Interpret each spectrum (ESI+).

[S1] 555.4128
89.0602,6 96.0813,7 [C6H10N+] 114.0916,100 [C6H12NO+] 115.0949,6 209.1657,9 [C12H21N2O+] 227.1752,9 [C12H23N2O2+]
228.1593,48 [C12H22NO3+] 229.1627,7 245.1861,10 [C12H25N2O3+] 340.2588,8 [C18H34N3O3+] 341.2424,29 342.2462,7
358.2697,10 [C18H36N3O4+] 363.1689,20 454.3280,16 [C24H44N3O5+] 455.3306,6 537.4015,8 [C29H53N4O5+ (H2O lost)] 555.4114,43 [C29H55N4O6+ precursor]
Interpretation: C29H55N4O6+; most likely C29H54N4O6 as [M+H]+. No structure assigned. Retention 3.2 min.
Chance of each structure for C29H54N4O6 [M+H]+: CCCCC(=O)NCCCCCC(=O)NCCCCCC(=O)NCCCCCC(=O)NCCCCCC(=O)O (in silico), p=16%; other, p=84%

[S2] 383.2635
75.0447,57 [C3H7O2+] 81.0705,24 [C6H9+] 85.0654,24 [C5H9O+] 89.0602,27 [C4H9O2+] 93.0704,25 [C7H9+] 95.0859,25 [C7H11+]
97.0653,33 [C6H9O+] 99.0446,46 [C5H7O2+] 99.0808,30 [C6H11O+] 107.0859,24 [C8H11+] 109.0650,24 [C7H9O+] 113.0601,29 [C6H9O2+]
115.0757,80 [C6H11O2+] 117.0913,52 [C6H13O2+] 133.0861,100 173.1195,45 191.1302,28 355.0584,24
Interpretation: Ion formula probably C18H39O8+. The call may need more than this one scan. Retention 3.4 min.

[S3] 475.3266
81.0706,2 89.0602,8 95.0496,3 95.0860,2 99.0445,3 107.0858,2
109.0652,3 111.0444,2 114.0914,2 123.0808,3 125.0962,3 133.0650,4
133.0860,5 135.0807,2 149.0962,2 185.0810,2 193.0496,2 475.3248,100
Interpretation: Low-mass fragments fit 149.0962 C10H13O+, 135.0807 C9H11O+, 125.0962 C8H13O+, 123.0808 C8H11O+, 114.0914 C6H12NO+, 111.0444 C6H7O2+, 109.0652 C7H9O+, 107.0858 C8H11+, 99.0445 C5H7O2+, 95.0860 C7H11+, 95.0496 C6H7O+, 89.0602 C4H9O2+, 81.0706 C6H9+. Commonly read as 89.0602 (polyethylene glycol unit), though other structures fit. Retention 3.3 min.

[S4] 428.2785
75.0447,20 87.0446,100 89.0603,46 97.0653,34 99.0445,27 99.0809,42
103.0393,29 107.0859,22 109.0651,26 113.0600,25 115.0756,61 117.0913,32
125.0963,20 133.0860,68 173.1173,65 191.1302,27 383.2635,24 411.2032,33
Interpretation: Low-mass fragments fit 173.1173 C9H17O3+, 125.0963 C8H13O+, 117.0913 C6H13O2+, 115.0756 C6H11O2+, 113.0600 C6H9O2+, 109.0651 C7H9O+, 107.0859 C8H11+, 103.0393 C4H7O3+, 99.0809 C6H11O+, 99.0445 C5H7O2+, 97.0653 C6H9O+, 89.0603 C4H9O2+, 87.0446 C4H7O2+, 75.0447 C3H7O2+. Commonly read as 89.0603 (polyethylene glycol unit), though other structures fit. Retention 3.2 min.

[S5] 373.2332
100.1125,16 [C6H14N+] 111.0444,8 [C6H7O2+] 114.0917,7 [C6H12NO+] 128.0707,13 [C6H10NO2+] 140.0706,6 [C7H10NO2+] 182.0884,4
182.1540,29 [C11H20NO+] 210.1489,100 [C12H20NO2+] 211.1522,17 227.1753,7 [C12H23N2O2+] 228.1593,29 [C12H22NO3+ (*CCCCCCNC(=O)CCCCC(=O)O)] 229.1627,5
245.1858,6 [C12H25N2O3+ (*NCCCCCCNC(=O)CCCCC(=O)O)] 337.2119,31 [C18H29N2O4+ (2 H2O lost)] 338.2155,8 355.2227,25 [C18H31N2O5+ (H2O lost)] 356.2266,7 373.2334,9 [C18H33N2O6+ precursor]
Interpretation: Likely O=C(O)CCCCC(=O)NCCCCCCNC(=O)CCCCC(=O)O (C18H32N2O6, [M+H]+). Retention 2.5 min.
Chance of each structure for C18H32N2O6 [M+H]+: O=C(O)CCCCC(=O)NCCCCCCNC(=O)CCCCC(=O)O, p=75%; other, p=25%

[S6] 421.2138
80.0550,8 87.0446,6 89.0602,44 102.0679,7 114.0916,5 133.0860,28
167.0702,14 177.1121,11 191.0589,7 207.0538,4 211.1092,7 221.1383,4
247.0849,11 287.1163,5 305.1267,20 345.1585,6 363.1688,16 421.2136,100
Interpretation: Tentative formulas, best first: C22H30FN2O5+ 0.83. Top candidate: [M+H]+ of C22H29FN2O5. Assuming C22H30FN2O5+: main product ions: 211.1092 C7H16FN2O4+, 167.0702 C9H11O3+, 114.0916 C6H12NO+, 87.0446 C4H7O2+. Retention 2.8 min.

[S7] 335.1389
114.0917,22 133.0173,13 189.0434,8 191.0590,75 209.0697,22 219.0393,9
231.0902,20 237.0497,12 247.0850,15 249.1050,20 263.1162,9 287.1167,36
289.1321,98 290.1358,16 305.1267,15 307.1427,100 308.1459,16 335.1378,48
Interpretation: Likely calcium adduct ion: CaC17H24N2ONa+. Retention 2.5 min.

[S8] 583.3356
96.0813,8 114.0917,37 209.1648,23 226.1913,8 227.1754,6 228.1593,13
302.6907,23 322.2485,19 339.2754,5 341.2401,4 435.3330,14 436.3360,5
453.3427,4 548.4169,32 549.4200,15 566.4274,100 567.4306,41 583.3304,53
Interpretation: Low-mass fragments fit 114.0917 C6H12NO+, 96.0813 C6H10N+. Retention 2.6 min.

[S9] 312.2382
83.0861,4 89.0602,100 [C4H9O2+ (*CCOCCO)] 90.0634,6 101.0965,17 [C6H13O+ (*CCOCCCC)] 114.0916,3 115.0756,5 [C6H11O2+]
117.0912,2 133.0860,44 134.0893,4 145.1222,21 [C8H17O2+ (*CCOCCOCCCC)] 146.1256,2 151.0389,4
151.0964,2 177.1120,9 189.1483,7 239.1486,9 [C10H23O6+ (*OCCOCCOCCOCCOCCO)] 295.2112,39 [C14H31O6+ (NH3 lost)] 296.2146,8
Interpretation: Likely 2-[2-[2-[2-(2-butoxyethoxy)ethoxy]ethoxy]ethoxy]ethanol, CCCCOCCOCCOCCOCCOCCO (C14H30O6, [M+NH4]+). Likely class: Organooxygen compounds. Retention 3.1 min.
Chance of each structure for C14H30O6 [M+NH4]+: 2-[2-[2-[2-(2-butoxyethoxy)ethoxy]ethoxy]ethoxy]ethanol, CCCCOCCOCCOCCOCCOCCO, p=73%; other, p=27%

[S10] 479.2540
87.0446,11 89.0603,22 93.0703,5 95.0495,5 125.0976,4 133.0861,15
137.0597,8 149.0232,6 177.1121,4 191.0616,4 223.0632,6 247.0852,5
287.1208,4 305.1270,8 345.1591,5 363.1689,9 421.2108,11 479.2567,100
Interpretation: Low-mass fragments fit 95.0495 C6H7O+, 93.0703 C7H9+, 89.0603 C4H9O2+, 87.0446 C4H7O2+. Commonly read as 89.0603 (polyethylene glycol unit), though other structures fit. Retention 3.1 min.

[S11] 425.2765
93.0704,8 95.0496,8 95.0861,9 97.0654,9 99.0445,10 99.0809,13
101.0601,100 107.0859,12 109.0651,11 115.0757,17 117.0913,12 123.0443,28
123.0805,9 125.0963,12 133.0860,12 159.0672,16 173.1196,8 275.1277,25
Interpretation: Tentative formulas, best first: C21H37N4O5+ 0.13. Low-mass fragments fit 125.0963 C8H13O+, 123.0805 C8H11O+, 123.0443 C7H7O2+, 117.0913 C6H13O2+, 115.0757 C6H11O2+, 109.0651 C7H9O+, 107.0859 C8H11+, 101.0601 C5H9O2+, 99.0809 C6H11O+, 99.0445 C5H7O2+, 97.0654 C6H9O+, 95.0861 C7H11+, 95.0496 C6H7O+, 93.0704 C7H9+. Retention 3.4 min.

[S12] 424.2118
84.0814,100 [C5H10N+] 85.0846,5 89.0602,1 99.0446,1 114.0917,2 137.0597,1
260.1645,2 424.2115,29 [C25H30NO5+ precursor]
Interpretation: Ion formula probably C25H30NO5+. Retention 3.1 min.
Chance of each structure for C25H29NO5 [M+H]+: COc1cc2c(cc1O)C1CC(CC3CCCCN31)OC(=O)CCc1ccc(cc1)O2, p=13%; other, p=87%

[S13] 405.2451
81.0705,3 [C6H9+] 87.0446,4 [C4H7O2+] 89.0602,11 [C4H9O2+] 93.0704,3 [C7H9+] 95.0496,3 [C6H7O+] 95.0860,2 [C7H11+]
99.0444,3 [C5H7O2+] 107.0858,3 [C8H11+] 109.0651,4 [C7H9O+] 114.0915,5 123.0808,2 [C8H11O+] 125.0962,2 [C8H13O+]
133.0859,7 135.0806,2 [C9H11O+] 167.0708,2 [C9H11O3+] 177.1124,2 [C8H17O4+] 179.0704,2 [C10H11O3+] 405.2452,100 [C18H38NaO8+ precursor]
Interpretation: Ion formula probably C18H38NaO8+. Another ion of the same compound would help confirm this. Retention 3.1 min.

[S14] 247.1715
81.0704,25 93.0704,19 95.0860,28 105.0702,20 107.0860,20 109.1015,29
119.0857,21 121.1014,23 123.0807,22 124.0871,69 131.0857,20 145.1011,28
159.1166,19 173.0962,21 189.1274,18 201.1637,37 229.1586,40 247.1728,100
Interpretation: Possibly a dimer of the ion at 124.0871. Low-mass fragments fit 109.1015 C8H13+, 107.0860 C8H11+, 105.0702 C8H9+, 95.0860 C7H11+, 93.0704 C7H9+, 81.0704 C6H9+. Retention 3.5 min.

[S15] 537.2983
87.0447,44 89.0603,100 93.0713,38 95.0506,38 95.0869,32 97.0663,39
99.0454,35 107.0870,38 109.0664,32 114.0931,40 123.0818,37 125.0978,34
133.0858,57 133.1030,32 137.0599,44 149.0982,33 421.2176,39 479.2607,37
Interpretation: Low-mass fragments fit 89.0603 C4H9O2+, 87.0447 C4H7O2+. Commonly read as 89.0603 (polyethylene glycol unit), though other structures fit. Retention 3.4 min.

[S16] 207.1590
83.0861,6 [C6H11+] 89.0602,100 [C4H9O2+] 90.0635,6 93.0704,3 101.0965,14 [C6H13O+] 103.0546,5
107.0706,4 121.0650,10 131.0493,5 133.0860,14 145.0283,10 145.1222,4
149.0597,14 151.0965,10 [C6H15O4+ (C4H8 lost)] 153.0547,4 177.0546,30 181.0858,4 191.0702,16
Interpretation: [M+H]+ of C10H22O4; probably Triethylene glycol monobutyl ether, CCCCOCCOCCOCCO or a near isomer. Likely class: Organooxygen compounds. Retention 2.8 min.
Chance of each structure for C10H22O4 [M+H]+: Triethylene glycol monobutyl ether, CCCCOCCOCCOCCO, p=26%; other, p=74%

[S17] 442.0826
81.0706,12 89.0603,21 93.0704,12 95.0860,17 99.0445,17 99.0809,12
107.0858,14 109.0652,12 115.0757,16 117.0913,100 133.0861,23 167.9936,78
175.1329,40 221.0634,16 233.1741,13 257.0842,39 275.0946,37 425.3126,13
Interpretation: Tentative formulas, best first: C15H24NO10S2+ 0.52. Assuming C15H24NO10S2+: assigned ions: 275.0946 C12H19O5S+, 257.0842 C12H17O4S+, 221.0634 C12H13O2S+, 175.1329 C9H19O3+, 117.0913 C6H13O2+, 115.0757 C6H11O2+, 109.0652 C7H9O+, 107.0858 C8H11+, 99.0809 C6H11O+, 99.0445 C5H7O2+, 95.0860 C7H11+, 93.0704 C7H9+, 89.0603 C4H9O2+, 81.0706 C6H9+. Retention 3.5 min.

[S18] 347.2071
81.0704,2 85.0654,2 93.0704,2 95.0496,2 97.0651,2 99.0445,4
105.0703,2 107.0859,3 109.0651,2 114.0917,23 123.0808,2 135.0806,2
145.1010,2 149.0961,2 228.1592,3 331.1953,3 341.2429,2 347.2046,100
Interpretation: Tentative formulas, best first: C18H27N4O3+ 0.10. Low-mass fragments fit 145.1010 C11H13+, 135.0806 C9H11O+, 123.0808 C8H11O+, 114.0917 C6H12NO+, 109.0651 C7H9O+, 107.0859 C8H11+, 105.0703 C8H9+, 99.0445 C5H7O2+, 97.0651 C6H9O+, 95.0496 C6H7O+, 93.0704 C7H9+, 85.0654 C5H9O+, 81.0704 C6H9+. Retention 3.2 min.

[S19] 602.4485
75.0447,45 [C3H7O2+] 87.0446,8 [C4H7O2+] 89.0602,15 [C4H9O2+] 97.0652,20 [C6H9O+] 99.0809,26 [C6H11O+] 103.0757,10 [C5H11O2+]
113.0600,26 [C6H9O2+] 115.0757,76 [C6H11O2+] 117.0913,62 [C6H13O2+] 133.0860,100 173.1172,60 [C9H17O3+] 175.1331,16 [C9H19O3+]
191.1277,55 [C9H19O4+] 249.1695,29 [C12H25O5+] 307.2116,15 [C15H31O6+] 365.2536,8 447.3459,7 557.3901,17 [C27H57O11+ (C2H7N lost)]
Interpretation: Ion formula probably C29H64NO11+. Retention 3.6 min.

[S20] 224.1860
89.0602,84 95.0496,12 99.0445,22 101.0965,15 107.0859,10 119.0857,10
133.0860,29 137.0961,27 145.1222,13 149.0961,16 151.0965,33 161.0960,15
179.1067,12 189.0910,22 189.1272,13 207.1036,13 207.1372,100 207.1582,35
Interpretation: Composition C10H26NO4+; not identified further. Another ion of the same compound would help confirm this. Much of the strong signal is not assigned to this ion. Retention 2.8 min.

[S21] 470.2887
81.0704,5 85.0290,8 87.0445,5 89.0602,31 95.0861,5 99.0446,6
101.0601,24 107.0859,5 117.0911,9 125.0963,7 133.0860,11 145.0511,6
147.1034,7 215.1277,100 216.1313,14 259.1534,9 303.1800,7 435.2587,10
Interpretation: Low-mass fragments fit 145.0511 C7H5N4+, 125.0963 C8H13O+, 117.0911 C6H13O2+, 107.0859 C8H11+, 101.0601 C5H9O2+, 99.0446 C5H7O2+, 95.0861 C7H11+, 89.0602 C4H9O2+, 85.0290 C4H5O2+, 81.0704 C6H9+. Commonly read as 89.0602 (polyethylene glycol unit), though other structures fit. Retention 3.4 min.

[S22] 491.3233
81.0705,8 [C6H9+] 123.1170,58 [C9H15+] 124.1205,5 140.1433,7 [C9H18N+] 148.0392,6 [C8H6NO2+] 214.0861,5 [C13H12NO2+]
231.1127,16 [C13H15N2O2+] 232.0969,9 [C13H14NO3+] 287.1754,6 [C17H23N2O2+] 297.1595,12 304.2017,18 [C17H26N3O2+] 370.2488,7 [C22H32N3O2+]
400.2228,10 426.3111,8 444.3217,24 445.3251,10 473.3118,5 [C26H41N4O4+ (H2O lost)] 491.3228,100 [C26H43N4O5+ precursor]
Interpretation: Ion formula probably C26H43N4O5+. Retention 2.7 min.

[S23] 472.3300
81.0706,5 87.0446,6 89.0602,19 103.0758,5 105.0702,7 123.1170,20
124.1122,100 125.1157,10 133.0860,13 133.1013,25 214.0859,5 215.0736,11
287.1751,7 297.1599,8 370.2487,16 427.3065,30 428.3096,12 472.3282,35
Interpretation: Low-mass fragments fit 124.1122 C8H14N+, 123.1170 C9H15+, 105.0702 C8H9+, 89.0602 C4H9O2+, 87.0446 C4H7O2+, 81.0706 C6H9+. Commonly read as 89.0602 (polyethylene glycol unit), though other structures fit. Retention 3.1 min.

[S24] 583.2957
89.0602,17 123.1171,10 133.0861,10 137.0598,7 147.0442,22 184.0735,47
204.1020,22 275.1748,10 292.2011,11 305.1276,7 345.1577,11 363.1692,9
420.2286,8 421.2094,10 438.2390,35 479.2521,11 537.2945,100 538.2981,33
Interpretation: Low-mass fragments fit 123.1171 C9H15+, 89.0602 C4H9O2+. Commonly read as 89.0602 (polyethylene glycol unit), though other structures fit. Retention 3.4 min.

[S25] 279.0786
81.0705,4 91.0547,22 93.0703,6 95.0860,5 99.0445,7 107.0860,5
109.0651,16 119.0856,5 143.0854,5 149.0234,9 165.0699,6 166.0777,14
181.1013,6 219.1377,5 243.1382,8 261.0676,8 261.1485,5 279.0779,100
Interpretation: Tentative formulas, best first: C14H16O4P+ 0.71; C15H16ClO3+ 0.26. Top candidate: [M+H]+ of C14H15O4P. Assuming C14H16O4P+: assigned ions: 261.0676 C14H14O3P+, 181.1013 C14H13+, 165.0699 C13H9+, 143.0854 C11H11+, 119.0856 C9H11+, 109.0651 C7H9O+, 107.0860 C8H11+, 95.0860 C7H11+, 93.0703 C7H9+, 91.0547 C7H7+, 81.0705 C6H9+. Precursor loses H2O to 261.0676, H3PO4 to 181.1013. Retention 3.5 min.

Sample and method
Listed for the study as a whole: Homo sapiens, environmental samples
Instrument: Orbitrap (Q-Exactive)
Preparation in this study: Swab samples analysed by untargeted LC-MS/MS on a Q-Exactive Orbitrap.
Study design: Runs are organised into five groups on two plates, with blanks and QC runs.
Sample: material: swab
Repository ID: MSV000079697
